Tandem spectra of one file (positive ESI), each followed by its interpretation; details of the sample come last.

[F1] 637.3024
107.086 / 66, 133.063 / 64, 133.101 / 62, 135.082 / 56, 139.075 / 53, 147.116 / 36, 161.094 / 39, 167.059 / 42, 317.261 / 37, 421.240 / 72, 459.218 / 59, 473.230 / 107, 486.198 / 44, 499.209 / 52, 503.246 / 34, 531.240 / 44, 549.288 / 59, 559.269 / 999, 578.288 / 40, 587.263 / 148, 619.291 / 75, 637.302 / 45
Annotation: Best ion formula, uncertain: C37H41N4O6+. Confidence 0.53. It comes off at 15.9 min.
Annotated peaks: 139.075 C8H11O2+ | 167.059 C11H7N2+ | 459.218 C30H27N4O+ | 486.198 C28H28N3O5+ | 499.209 C31H31O6+ | 531.240 C33H31N4O3+ | 559.269 C35H35N4O3+ | 587.263 C36H35N4O4+ | 619.291 C37H39N4O5+ | 637.302 precursor

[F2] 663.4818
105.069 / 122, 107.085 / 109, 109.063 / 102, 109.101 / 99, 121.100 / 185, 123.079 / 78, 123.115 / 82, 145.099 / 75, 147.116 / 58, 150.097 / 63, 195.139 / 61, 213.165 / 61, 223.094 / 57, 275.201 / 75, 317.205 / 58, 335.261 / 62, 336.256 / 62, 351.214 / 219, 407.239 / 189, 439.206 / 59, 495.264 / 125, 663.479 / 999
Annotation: Best ion formula, uncertain: C37H68NaO8+. Confidence 0.83. It comes off at 15.9 min.
Annotated peaks: 105.069 C8H9+ | 107.085 C8H11+ | 109.101 C8H13+ | 123.079 C8H11O+ | 147.116 C11H15+ | 223.094 C10H16NaO4+ | 275.201 C18H27O2+ | 407.239 C21H36NaO6+ | 663.479 precursor

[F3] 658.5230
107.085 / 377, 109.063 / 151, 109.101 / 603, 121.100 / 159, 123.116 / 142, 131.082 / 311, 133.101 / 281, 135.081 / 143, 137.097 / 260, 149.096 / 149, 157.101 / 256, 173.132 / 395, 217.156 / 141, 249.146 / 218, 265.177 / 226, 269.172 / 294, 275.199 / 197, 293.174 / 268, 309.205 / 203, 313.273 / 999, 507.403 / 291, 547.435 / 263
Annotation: Best ion formula, uncertain: C37H72NO8+. This ion alone may not settle the call. Confidence 0.74. It comes off at 15.9 min.
Annotated peaks: 107.085 C8H11+ | 109.101 C8H13+ | 123.116 C9H15+ | 135.081 C9H11O+ | 149.096 C10H13O+ | 157.101 C12H13+ | 173.132 C13H17+ | 249.146 C15H21O3+ | 265.177 C16H25O3+ | 275.199 C18H27O2+ | 293.174 C17H25O4+ | 309.205 C18H29O4+ | 313.273 C19H37O3+ | 547.435 C34H59O5+

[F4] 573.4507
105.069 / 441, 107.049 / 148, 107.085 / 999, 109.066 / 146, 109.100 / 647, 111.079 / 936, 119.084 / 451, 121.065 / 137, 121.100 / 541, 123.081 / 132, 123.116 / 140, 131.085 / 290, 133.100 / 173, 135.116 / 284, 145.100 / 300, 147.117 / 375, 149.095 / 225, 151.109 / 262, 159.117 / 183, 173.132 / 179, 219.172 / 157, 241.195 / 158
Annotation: Best ion formula, uncertain: C36H61O5+. Confidence 0.84. It comes off at 15.9 min.
Annotated peaks: 105.069 C8H9+ | 107.049 C7H7O+ | 107.085 C8H11+ | 109.100 C8H13+ | 111.079 C7H11O+ | 119.084 C9H11+ | 121.065 C8H9O+ | 123.081 C8H11O+ | 123.116 C9H15+ | 131.085 C10H11+ | 135.116 C10H15+ | 145.100 C11H13+ | 147.117 C11H15+ | 149.095 C10H13O+ | 159.117 C12H15+ | 173.132 C13H17+ | 241.195 C18H25+

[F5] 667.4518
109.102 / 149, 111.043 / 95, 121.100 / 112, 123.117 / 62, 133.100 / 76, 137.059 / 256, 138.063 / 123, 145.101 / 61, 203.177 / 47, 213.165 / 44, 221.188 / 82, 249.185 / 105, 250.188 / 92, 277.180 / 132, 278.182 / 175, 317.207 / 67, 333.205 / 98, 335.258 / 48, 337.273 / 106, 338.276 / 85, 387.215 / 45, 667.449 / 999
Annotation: Small ions: 145.101 C11H13+, 109.102 C8H13+. It comes off at 16.0 min.

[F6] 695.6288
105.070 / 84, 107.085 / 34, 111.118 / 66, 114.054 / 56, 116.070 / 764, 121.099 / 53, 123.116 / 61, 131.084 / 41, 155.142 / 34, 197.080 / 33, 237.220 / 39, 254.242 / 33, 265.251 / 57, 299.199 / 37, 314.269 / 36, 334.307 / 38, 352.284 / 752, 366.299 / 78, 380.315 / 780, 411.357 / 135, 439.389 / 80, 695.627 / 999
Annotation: Best ion formula, uncertain: C42H83N2O5+. Likely class: Carboxylic acids and derivatives. Confidence 0.60. It comes off at 16.0 min.
Annotated peaks: 105.070 C8H9+ | 107.085 C8H11+ | 114.054 C5H8NO2+ | 116.070 C5H10NO2+ | 123.116 C9H15+ | 131.084 C10H11+ | 155.142 C10H19O+ | 197.080 C10H13O4+ | 237.220 C16H29O+ | 265.251 C18H33O+ | 299.199 C20H27O2+ | 314.269 C18H36NO3+ | 352.284 C21H38NO3+ | 366.299 C22H40NO3+ | 380.315 C23H42NO3+ | 411.357 C24H47N2O3+ | 439.389 C26H51N2O3+ | 695.627 precursor

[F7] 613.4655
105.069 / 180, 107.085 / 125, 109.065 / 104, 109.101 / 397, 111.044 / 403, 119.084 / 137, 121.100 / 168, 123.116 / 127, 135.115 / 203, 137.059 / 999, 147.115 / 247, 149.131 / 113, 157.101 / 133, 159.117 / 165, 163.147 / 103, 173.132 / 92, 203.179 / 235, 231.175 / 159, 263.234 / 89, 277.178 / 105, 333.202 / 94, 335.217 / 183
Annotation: Candidate ion formulas, none certain: C33H66NaO8+ 0.13. Small ions: 173.132 C13H17+, 163.147 C12H19+, 157.101 C12H13+, 149.131 C11H17+, 147.115 C11H15+, 123.116 C9H15+, 111.044 C6H7O2+, 109.101 C8H13+, 109.065 C7H9O+, 107.085 C8H11+, 105.069 C8H9+. It comes off at 16.0 min.

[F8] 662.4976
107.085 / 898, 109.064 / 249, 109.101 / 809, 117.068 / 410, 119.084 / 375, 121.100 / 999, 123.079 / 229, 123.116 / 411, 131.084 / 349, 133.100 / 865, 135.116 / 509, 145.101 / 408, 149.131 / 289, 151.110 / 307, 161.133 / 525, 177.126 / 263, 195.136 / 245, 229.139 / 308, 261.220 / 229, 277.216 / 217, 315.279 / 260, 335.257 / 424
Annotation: Best ion formula, uncertain: C39H68NO7+. Confidence 0.61. It comes off at 16.0 min.
Annotated peaks: 107.085 C8H11+ | 109.064 C7H9O+ | 109.101 C8H13+ | 123.116 C9H15+ | 135.116 C10H15+ | 145.101 C11H13+ | 149.131 C11H17+ | 261.220 C18H29O+ | 277.216 C18H29O2+ | 335.257 C21H35O3+

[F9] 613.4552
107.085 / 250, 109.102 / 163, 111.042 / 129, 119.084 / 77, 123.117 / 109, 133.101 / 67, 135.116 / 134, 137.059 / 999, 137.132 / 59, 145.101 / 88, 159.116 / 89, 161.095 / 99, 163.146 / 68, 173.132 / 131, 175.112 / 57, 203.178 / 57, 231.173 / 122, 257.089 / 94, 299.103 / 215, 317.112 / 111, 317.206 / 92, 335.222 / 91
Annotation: Small ions: 173.132 C13H17+, 159.116 C12H15+, 145.101 C11H13+, 137.132 C10H17+, 135.116 C10H15+, 123.117 C9H15+, 107.085 C8H11+. It comes off at 16.0 min.

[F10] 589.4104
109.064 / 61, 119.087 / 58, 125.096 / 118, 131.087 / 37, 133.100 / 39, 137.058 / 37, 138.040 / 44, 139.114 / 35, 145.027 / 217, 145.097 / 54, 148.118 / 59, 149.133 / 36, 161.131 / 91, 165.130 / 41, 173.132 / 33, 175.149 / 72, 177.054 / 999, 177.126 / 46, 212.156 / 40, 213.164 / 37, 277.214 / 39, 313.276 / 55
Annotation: Best ion formula, uncertain: C35H57O7+. Confidence 0.84. It comes off at 16.0 min.
Annotated peaks: 109.064 C7H9O+ | 125.096 C8H13O+ | 145.027 C9H5O2+ | 161.131 C12H17+ | 177.054 C10H9O3+ | 177.126 C12H17O+

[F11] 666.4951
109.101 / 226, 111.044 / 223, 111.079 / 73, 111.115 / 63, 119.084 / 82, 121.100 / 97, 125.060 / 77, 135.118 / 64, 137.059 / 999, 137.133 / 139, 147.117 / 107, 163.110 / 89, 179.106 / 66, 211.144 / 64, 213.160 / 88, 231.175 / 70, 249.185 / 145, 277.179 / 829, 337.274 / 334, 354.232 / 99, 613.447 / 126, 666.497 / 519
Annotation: Small ions: 147.117 C11H15+, 137.133 C10H17+, 125.060 C7H9O2+, 111.044 C6H7O2+, 109.101 C8H13+. It comes off at 16.0 min.

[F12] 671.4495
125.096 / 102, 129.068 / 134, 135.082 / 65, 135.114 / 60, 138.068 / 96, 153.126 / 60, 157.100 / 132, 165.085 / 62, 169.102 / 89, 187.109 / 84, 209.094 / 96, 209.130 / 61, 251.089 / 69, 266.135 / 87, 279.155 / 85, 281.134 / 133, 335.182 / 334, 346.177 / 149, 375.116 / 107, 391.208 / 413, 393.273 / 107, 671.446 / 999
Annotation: Small ions: 157.100 C12H13+, 129.068 C10H9+, 125.096 C8H13O+. It comes off at 16.0 min.

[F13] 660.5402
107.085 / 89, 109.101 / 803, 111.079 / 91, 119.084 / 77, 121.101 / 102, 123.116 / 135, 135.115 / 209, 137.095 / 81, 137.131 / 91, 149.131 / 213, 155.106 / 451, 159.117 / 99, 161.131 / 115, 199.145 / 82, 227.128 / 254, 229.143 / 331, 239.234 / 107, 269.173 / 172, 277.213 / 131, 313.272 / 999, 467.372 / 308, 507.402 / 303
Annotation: Small ions: 161.131 C12H17+, 149.131 C11H17+, 137.131 C10H17+, 123.116 C9H15+, 119.084 C9H11+, 109.101 C8H13+, 107.085 C8H11+. It comes off at 16.0 min.

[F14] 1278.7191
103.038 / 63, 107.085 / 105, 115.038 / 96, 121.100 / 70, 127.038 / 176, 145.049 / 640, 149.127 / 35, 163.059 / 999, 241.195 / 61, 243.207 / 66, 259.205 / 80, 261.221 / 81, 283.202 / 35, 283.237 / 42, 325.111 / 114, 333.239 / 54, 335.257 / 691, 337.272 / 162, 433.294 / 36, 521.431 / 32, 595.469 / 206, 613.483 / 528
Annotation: Small ions: 115.038 C5H7O3+, 107.085 C8H11+, 103.038 C4H7O3+. It comes off at 16.0 min.

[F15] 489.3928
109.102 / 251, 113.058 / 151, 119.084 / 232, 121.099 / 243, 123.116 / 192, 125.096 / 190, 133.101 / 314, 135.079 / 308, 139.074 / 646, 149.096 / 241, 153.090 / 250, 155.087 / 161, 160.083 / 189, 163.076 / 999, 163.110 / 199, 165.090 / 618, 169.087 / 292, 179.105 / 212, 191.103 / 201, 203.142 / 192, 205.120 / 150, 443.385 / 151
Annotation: Best ion formula, uncertain: C31H53O4+. Confidence 0.60. It comes off at 16.0 min.
Annotated peaks: 123.116 C9H15+ | 125.096 C8H13O+ | 139.074 C8H11O2+ | 149.096 C10H13O+ | 153.090 C9H13O2+ | 163.076 C10H11O2+ | 163.110 C11H15O+ | 165.090 C10H13O2+ | 179.105 C11H15O2+ | 203.142 C14H19O+ | 443.385 C30H51O2+

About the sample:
Source: Oldenlandia diffusa
Acquired on: 6545 Q-TOF LC/MS
Preparation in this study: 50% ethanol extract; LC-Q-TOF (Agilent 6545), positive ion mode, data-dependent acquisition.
This injection: material: herbal medicine (traditional Chinese medicine) extract; extract: 50% ethanol
Project: TCM BHSSC 50% EtOH extract Positive ion data
